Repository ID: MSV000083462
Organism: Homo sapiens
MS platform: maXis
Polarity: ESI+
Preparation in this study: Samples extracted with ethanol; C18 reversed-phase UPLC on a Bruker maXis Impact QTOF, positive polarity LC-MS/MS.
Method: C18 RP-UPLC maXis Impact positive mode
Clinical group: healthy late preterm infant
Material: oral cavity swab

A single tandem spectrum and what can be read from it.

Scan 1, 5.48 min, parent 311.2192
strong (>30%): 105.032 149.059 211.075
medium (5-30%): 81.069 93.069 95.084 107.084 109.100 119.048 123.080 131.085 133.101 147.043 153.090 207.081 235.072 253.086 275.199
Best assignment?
No annotation.
